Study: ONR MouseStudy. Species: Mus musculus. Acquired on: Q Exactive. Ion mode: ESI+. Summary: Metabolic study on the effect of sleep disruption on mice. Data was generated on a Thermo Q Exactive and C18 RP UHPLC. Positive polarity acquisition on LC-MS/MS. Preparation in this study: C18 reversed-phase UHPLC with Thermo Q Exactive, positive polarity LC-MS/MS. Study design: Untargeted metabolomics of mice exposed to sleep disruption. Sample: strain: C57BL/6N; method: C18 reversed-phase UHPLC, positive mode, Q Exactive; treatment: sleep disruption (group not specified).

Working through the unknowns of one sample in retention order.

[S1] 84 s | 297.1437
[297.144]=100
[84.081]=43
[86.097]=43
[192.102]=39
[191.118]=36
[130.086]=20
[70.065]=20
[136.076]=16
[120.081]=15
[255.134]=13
Tentative composition C14H21N2O5+. A better scan would help confirm this. Confidence 0.66.
Assigned peaks: 297.144 precursor; 255.134 C12H19N2O4+ (loss of C2H2O); 192.102 C11H14NO2+; 191.118 C11H15N2O+; 136.076 C8H10NO+; 130.086 C6H12NO2+; 120.081 C8H10N+; 86.097 C5H12N+; 84.081 C5H10N+; 70.065 C4H8N+

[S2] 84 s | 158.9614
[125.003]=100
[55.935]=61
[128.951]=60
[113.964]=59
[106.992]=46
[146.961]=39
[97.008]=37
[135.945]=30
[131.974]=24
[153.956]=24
Likely inorganic or metal-containing ion. Confidence 0.80.

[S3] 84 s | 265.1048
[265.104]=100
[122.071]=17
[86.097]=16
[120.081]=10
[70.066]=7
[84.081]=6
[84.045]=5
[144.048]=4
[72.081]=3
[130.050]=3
Formula candidates: C10H13N6O3+, score 0.55. Top candidate: [M+H]+ of C10H12N6O3. If C10H13N6O3+: assigned ions: 130.050 C5H8NO3+, 122.071 C6H8N3+, 84.081 C5H10N+, 84.045 C4H6NO+, 72.081 C4H10N+, 70.066 C4H8N+.

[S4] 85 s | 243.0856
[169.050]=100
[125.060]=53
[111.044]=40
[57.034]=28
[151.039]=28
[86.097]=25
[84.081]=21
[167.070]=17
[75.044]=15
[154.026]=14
Precursor loses C5H8O4 to 111.044. By mass alone: 84.081 C5H10N+, 75.044 C3H7O2+, 57.034 C3H5O+.

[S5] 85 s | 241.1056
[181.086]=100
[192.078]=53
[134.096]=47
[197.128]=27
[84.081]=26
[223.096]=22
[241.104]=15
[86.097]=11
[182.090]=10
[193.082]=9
Precursor loses H2O to 223.096. By mass alone: 134.096 C9H12N+, 86.097 C5H12N+, 84.081 C5H10N+.

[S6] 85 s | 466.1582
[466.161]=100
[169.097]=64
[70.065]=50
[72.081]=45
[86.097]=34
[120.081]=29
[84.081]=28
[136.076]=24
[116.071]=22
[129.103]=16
Formula candidates: C17H29N3O10P+, score 0.31. By mass alone: 136.076 C8H10NO+, 129.103 C6H13N2O+, 120.081 C8H10N+, 116.071 C5H10NO2+, 86.097 C5H12N+, 84.081 C5H10N+, 72.081 C4H10N+, 70.065 C4H8N+.

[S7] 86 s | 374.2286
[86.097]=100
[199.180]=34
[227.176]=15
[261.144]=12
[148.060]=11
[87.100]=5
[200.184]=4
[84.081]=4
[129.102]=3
[M+H]+ of C17H31N3O6; a weak lead is Ile-Ile-Glu, CCC(C)C(N)C(=O)NC(C(=O)NC(CCC(=O)O)C(=O)O)C(C)CC or something close to it. Confidence 0.51.
Assigned peaks: 261.144 C11H21N2O5+; 227.176 C12H23N2O2+; 199.180 C11H23N2O+; 148.060 C5H10NO4+; 86.097 C5H12N+
Structure candidates for C17H31N3O6 [M+H]+, most likely first: 17% Ile-Ile-Glu, CCC(C)C(N)C(=O)NC(C(=O)NC(CCC(=O)O)C(=O)O)C(C)CC; 10% Leu-Leu-Glu, CC(C)CC(N)C(=O)NC(CC(C)C)C(=O)NC(CCC(=O)O)C(=O)O; 7% Ile-Leu-Glu, CCC(C)C(N)C(=O)NC(CC(C)C)C(=O)NC(CCC(=O)O)C(=O)O; 5% Leu-Ile-Glu, CCC(C)C(NC(=O)C(N)CC(C)C)C(=O)NC(CCC(=O)O)C(=O)O; 61% something else

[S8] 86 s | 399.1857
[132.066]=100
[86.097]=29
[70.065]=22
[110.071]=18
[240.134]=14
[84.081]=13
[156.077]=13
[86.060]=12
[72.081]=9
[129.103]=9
Tentative composition C17H27N4O7+. Confidence 0.66.
Assigned peaks: 240.134 C11H18N3O3+; 156.077 C6H10N3O2+; 132.066 C5H10NO3+; 129.103 C6H13N2O+; 110.071 C5H8N3+; 86.097 C5H12N+; 86.060 C4H8NO+; 84.081 C5H10N+; 72.081 C4H10N+; 70.065 C4H8N+

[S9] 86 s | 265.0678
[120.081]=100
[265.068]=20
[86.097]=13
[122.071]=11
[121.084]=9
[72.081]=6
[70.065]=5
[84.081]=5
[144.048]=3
By mass alone: 122.071 C6H8N3+, 86.097 C5H12N+.

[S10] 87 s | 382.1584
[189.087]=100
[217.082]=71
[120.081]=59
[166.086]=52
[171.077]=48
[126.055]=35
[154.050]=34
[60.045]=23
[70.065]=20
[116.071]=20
[M+H]+ of C17H23N3O7; a weak lead is Asp-Thr-Phe, CC(O)C(NC(=O)C(N)CC(=O)O)C(=O)NC(Cc1ccccc1)C(=O)O or something close to it. Likely class: Polypeptides. Confidence 0.52.
Assigned peaks: 217.082 C8H13N2O5+; 189.087 C7H13N2O4+; 171.077 C7H11N2O3+; 166.086 C9H12NO2+; 154.050 C7H8NO3+; 126.055 C6H8NO2+; 120.081 C8H10N+; 116.071 C5H10NO2+; 70.065 C4H8N+; 60.045 C2H6NO+
Structure candidates for C17H23N3O7 [M+H]+, most likely first: 13% Thr-Asp-Phe, CC(O)C(N)C(=O)NC(CC(=O)O)C(=O)NC(Cc1ccccc1)C(=O)O; 5% Asp-Thr-Phe, CC(O)C(NC(=O)C(N)CC(=O)O)C(=O)NC(Cc1ccccc1)C(=O)O; 82% something else

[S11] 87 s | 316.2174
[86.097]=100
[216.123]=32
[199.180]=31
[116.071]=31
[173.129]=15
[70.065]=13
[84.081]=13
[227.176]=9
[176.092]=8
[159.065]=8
By mass alone: 116.071 C5H10NO2+, 86.097 C5H12N+, 84.081 C5H10N+, 70.065 C4H8N+.

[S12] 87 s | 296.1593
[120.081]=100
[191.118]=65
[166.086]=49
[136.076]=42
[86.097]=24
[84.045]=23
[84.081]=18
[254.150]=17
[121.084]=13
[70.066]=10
Likely formula C14H18N2O4 ([M+NH4]+, ion C14H22N3O4+). Confidence 0.84.
Assigned peaks: 254.150 C12H20N3O3+ (loss of C2H2O); 191.118 C11H15N2O+; 166.086 C9H12NO2+; 136.076 C8H10NO+; 120.081 C8H10N+; 86.097 C5H12N+; 84.081 C5H10N+; 84.045 C4H6NO+; 70.066 C4H8N+
Structure candidates for C14H18N2O4 [M+NH4]+, most likely first: 10% 2-(2-acetamidopropanoylamino)-3-phenylpropanoic acid, CC(=O)NC(C)C(=O)NC(Cc1ccccc1)C(=O)O; 90% something else

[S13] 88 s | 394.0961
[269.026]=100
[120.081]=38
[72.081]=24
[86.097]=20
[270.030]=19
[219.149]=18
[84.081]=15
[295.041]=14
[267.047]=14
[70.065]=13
By mass alone: 120.081 C8H10N+, 86.097 C5H12N+, 84.081 C5H10N+, 72.081 C4H10N+, 70.065 C4H8N+.

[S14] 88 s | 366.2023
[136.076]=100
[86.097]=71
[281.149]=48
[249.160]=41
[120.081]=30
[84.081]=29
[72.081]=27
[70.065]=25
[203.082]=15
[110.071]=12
[M+H]+ of C18H27N3O5; a weak lead is Tyr-Ile-Ala, CCC(C)C(NC(=O)C(N)Cc1ccc(O)cc1)C(=O)NC(C)C(=O)O or something close to it. Confidence 0.51.
Assigned peaks: 281.149 C14H21N2O4+ (loss of C4H7NO); 249.160 C14H21N2O2+; 203.082 C11H11N2O2+; 136.076 C8H10NO+; 120.081 C8H10N+; 110.071 C5H8N3+; 86.097 C5H12N+; 84.081 C5H10N+; 72.081 C4H10N+; 70.065 C4H8N+

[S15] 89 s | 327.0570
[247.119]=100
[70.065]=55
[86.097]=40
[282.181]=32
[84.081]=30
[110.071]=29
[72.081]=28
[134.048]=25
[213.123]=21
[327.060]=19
By mass alone: 86.097 C5H12N+, 84.081 C5H10N+, 72.081 C4H10N+, 70.065 C4H8N+.

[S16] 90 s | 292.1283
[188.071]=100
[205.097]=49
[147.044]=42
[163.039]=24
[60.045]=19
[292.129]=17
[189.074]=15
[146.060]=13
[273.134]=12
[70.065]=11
[M+H]+ of C14H17N3O4; probably NC(CO)C(=O)NC(Cc1c[nH]c2ccccc12)C(=O)O or a near isomer. Likely class: Carboxylic acids and derivatives. Confidence 0.73.
Assigned peaks: 292.129 precursor; 205.097 C11H13N2O2+ (loss of C3H5NO2); 188.071 C11H10NO2+; 163.039 C9H7O3+; 147.044 C9H7O2+; 146.060 C9H8NO+; 70.065 C4H8N+; 60.045 C2H6NO+
Structure candidates for C14H17N3O4 [M+H]+, most likely first: 73% NC(CO)C(=O)NC(Cc1c[nH]c2ccccc12)C(=O)O; 27% something else

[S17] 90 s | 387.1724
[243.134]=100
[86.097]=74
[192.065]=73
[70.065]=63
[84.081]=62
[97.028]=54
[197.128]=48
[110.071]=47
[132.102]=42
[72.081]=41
By mass alone: 97.028 C5H5O2+, 86.097 C5H12N+, 84.081 C5H10N+, 72.081 C4H10N+, 70.065 C4H8N+.

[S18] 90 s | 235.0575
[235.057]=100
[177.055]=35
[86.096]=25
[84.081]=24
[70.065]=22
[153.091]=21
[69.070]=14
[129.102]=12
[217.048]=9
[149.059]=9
Precursor loses H2O to 217.048. By mass alone: 86.096 C5H12N+, 84.081 C5H10N+, 70.065 C4H8N+, 69.070 C5H9+.

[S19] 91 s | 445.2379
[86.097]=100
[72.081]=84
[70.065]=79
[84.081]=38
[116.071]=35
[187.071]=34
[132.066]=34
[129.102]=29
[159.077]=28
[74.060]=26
By mass alone: 132.066 C5H10NO3+, 116.071 C5H10NO2+, 86.097 C5H12N+, 84.081 C5H10N+, 74.060 C3H8NO+, 72.081 C4H10N+, 70.065 C4H8N+.

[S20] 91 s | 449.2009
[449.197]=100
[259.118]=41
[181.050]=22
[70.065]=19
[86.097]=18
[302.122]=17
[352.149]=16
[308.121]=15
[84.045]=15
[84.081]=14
By mass alone: 86.097 C5H12N+, 84.081 C5H10N+, 84.045 C4H6NO+, 70.065 C4H8N+.

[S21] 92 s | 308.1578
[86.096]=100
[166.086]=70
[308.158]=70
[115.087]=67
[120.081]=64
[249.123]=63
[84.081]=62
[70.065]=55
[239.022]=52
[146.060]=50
Likely formula C13H23N3O4 ([M+Na]+, ion C13H23N3NaO4+). Likely class: Carboxylic acids and derivatives. Another ion of the same compound would help confirm this. Confidence 0.89.
Assigned peaks: 308.158 precursor; 249.123 C13H17N2O3+ (loss of H6NNaO); 166.086 C9H12NO2+; 146.060 C9H8NO+; 120.081 C8H10N+; 115.087 C5H11N2O+; 86.096 C5H12N+; 84.081 C5H10N+; 70.065 C4H8N+

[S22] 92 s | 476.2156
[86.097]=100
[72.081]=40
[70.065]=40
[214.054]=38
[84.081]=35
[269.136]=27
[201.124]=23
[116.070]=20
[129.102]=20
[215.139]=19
By mass alone: 116.070 C5H10NO2+, 86.097 C5H12N+, 84.081 C5H10N+, 72.081 C4H10N+, 70.065 C4H8N+.

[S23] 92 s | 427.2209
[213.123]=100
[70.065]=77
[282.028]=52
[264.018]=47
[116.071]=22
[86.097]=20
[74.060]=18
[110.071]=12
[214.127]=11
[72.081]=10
Likely formula C19H30N4O7 ([M+H]+, ion C19H31N4O7+). A better scan would help confirm this. Confidence 0.78.
Assigned peaks: 213.123 C10H17N2O3+; 116.071 C5H10NO2+; 110.071 C5H8N3+; 86.097 C5H12N+; 74.060 C3H8NO+; 72.081 C4H10N+; 70.065 C4H8N+
Structure candidates for C19H30N4O7 [M+H]+, most likely first: 14% CC(=O)NC(C)C(=O)NC(C(=O)N1CCCC1C(=O)N1CCCC1C(=O)O)C(C)O (in silico); 86% something else

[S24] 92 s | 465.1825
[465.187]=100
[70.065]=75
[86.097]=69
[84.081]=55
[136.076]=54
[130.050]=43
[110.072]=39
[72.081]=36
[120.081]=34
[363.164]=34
Formula candidates: C17H29N4O11+, score 0.53. Top candidate: [M+H]+ of C17H28N4O11. If C17H29N4O11+: main product ions: 136.076 C8H10NO+, 130.050 C5H8NO3+, 120.081 C8H10N+, 110.072 C5H8N3+, 86.097 C5H12N+, 84.081 C5H10N+, 72.081 C4H10N+, 70.065 C4H8N+.

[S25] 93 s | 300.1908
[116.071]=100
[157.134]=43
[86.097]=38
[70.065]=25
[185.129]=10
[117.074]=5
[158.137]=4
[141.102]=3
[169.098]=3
[M+H]+ of C14H25N3O4; a weak lead is Ala-Ile-Pro, CCC(C)C(NC(=O)C(C)N)C(=O)N1CCCC1C(=O)O or something close to it. Likely class: Carboxylic acids and derivatives. Confidence 0.50.
Assigned peaks: 185.129 C9H17N2O2+; 157.134 C8H17N2O+; 116.071 C5H10NO2+; 86.097 C5H12N+; 70.065 C4H8N+
Structure candidates for C14H25N3O4 [M+H]+, most likely first: 50% Ala-Ile-Pro, CCC(C)C(NC(=O)C(C)N)C(=O)N1CCCC1C(=O)O; 4% Ala-Leu-Pro, CC(C)CC(NC(=O)C(C)N)C(=O)N1CCCC1C(=O)O; 3% Leu-Ala-Pro, CC(C)CC(N)C(=O)NC(C)C(=O)N1CCCC1C(=O)O; 43% something else

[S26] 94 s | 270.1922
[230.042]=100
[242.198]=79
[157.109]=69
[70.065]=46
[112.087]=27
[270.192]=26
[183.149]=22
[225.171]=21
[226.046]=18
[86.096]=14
Tentative composition C12H24N5O2+. A better scan would help confirm this. Confidence 0.75.
Assigned peaks: 270.192 precursor; 242.198 C11H24N5O+ (loss of CO); 225.171 C11H21N4O+ (loss of CH3NO); 183.149 C10H19N2O+ (loss of C2H5N3O); 157.109 C6H13N4O+; 112.087 C5H10N3+; 86.096 C5H12N+; 70.065 C4H8N+

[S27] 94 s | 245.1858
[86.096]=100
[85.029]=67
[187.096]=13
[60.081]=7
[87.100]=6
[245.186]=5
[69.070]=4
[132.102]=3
[M+H]+ of C12H24N2O3; a weak lead is Leucylleucine, CC(C)CC(N)C(=O)NC(CC(C)C)C(=O)O or something close to it. Likely class: Carboxylic acids and derivatives. Confidence 0.55.
Assigned peaks: 245.186 precursor; 86.096 C5H12N+; 85.029 C4H5O2+; 69.070 C5H9+; 60.081 C3H10N+
Structure candidates for C12H24N2O3 [M+H]+, most likely first: 55% Leucylleucine, CC(C)CC(N)C(=O)NC(CC(C)C)C(=O)O; 5% H-Leu-Ile-OH, CCC(C)C(NC(=O)C(N)CC(C)C)C(=O)O; 4% H-Ile-Leu-OH, CCC(C)C(N)C(=O)NC(CC(C)C)C(=O)O; 3% Isoleucylisoleucine, CCC(C)C(N)C(=O)NC(C(=O)O)C(C)CC; 33% something else

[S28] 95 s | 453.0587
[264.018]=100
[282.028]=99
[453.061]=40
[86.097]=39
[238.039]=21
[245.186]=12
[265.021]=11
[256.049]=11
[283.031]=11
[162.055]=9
Formula candidates: C18H17N2O10S+, score 0.29. By mass alone: 86.097 C5H12N+.

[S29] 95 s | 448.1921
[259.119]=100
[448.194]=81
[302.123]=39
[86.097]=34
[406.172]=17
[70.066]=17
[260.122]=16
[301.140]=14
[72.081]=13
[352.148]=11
Tentative composition C19H26N7O6+. Confidence 0.50.
Assigned peaks: 448.194 precursor; 406.172 C18H24N5O6+ (loss of CH2N2); 352.148 C14H20N6O5+•; 302.123 C14H16N5O3+; 86.097 C5H12N+; 72.081 C4H10N+; 70.066 C4H8N+

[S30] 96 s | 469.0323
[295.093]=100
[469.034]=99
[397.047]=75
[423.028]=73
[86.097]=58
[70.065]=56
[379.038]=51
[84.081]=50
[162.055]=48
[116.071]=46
Formula candidates: C16H18N2NaO9S2+, score 0.14. Precursor loses CH2O2 to 423.028. By mass alone: 116.071 C5H10NO2+, 86.097 C5H12N+, 84.081 C5H10N+, 70.065 C4H8N+.

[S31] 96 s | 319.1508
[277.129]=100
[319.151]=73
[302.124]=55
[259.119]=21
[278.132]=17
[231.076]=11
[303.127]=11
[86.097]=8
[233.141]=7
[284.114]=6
Tentative composition C14H19N6O3+. A better scan would help confirm this. Confidence 0.73.
Assigned peaks: 319.151 precursor; 302.124 C14H16N5O3+ (loss of NH3); 284.114 C14H14N5O2+ (loss of H2O + NH3); 277.129 C13H17N4O3+ (loss of CH2N2); 259.119 C13H15N4O2+ (loss of CH4N2O); 233.141 C12H17N4O+ (loss of C2H2N2O2); 231.076 C12H11N2O3+ (loss of C2H8N4); 86.097 C5H12N+

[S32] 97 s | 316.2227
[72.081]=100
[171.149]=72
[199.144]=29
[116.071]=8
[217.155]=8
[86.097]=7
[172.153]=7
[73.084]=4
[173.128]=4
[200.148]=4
[M+H]+ of C15H29N3O4; probably CC(C)C(N)C(=O)NC(C(=O)NC(C(=O)O)C(C)C)C(C)C or a near isomer. Likely class: Polypeptides. Confidence 0.71.
Assigned peaks: 217.155 C10H21N2O3+ (loss of C5H9NO); 199.144 C10H19N2O2+; 173.128 C8H17N2O2+; 171.149 C9H19N2O+; 116.071 C5H10NO2+; 86.097 C5H12N+; 72.081 C4H10N+
Structure candidates for C15H29N3O4 [M+H]+, most likely first: 71% CC(C)C(N)C(=O)NC(C(=O)NC(C(=O)O)C(C)C)C(C)C; 29% something else

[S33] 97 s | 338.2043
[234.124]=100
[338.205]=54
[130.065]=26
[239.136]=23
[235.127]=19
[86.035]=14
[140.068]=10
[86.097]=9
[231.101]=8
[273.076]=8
Likely formula C15H29N3O4 ([M+Na]+, ion C15H29N3NaO4+).

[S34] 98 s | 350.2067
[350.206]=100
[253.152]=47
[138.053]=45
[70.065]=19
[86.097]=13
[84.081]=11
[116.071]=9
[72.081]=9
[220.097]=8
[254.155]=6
[M+Na]+ of C16H29N3O4; a weak lead is Leu-Val-Pro, CC(C)CC(N)C(=O)NC(C(=O)N1CCCC1C(=O)O)C(C)C or something close to it. Likely class: Carboxylic acids and derivatives. Another ion of the same compound would help confirm this. Confidence 0.50.
Assigned peaks: 350.206 precursor; 253.152 C11H22N2NaO3+ (loss of C5H7NO); 138.053 C5H9NNaO2+; 116.071 C5H10NO2+; 86.097 C5H12N+; 84.081 C5H10N+; 72.081 C4H10N+; 70.065 C4H8N+
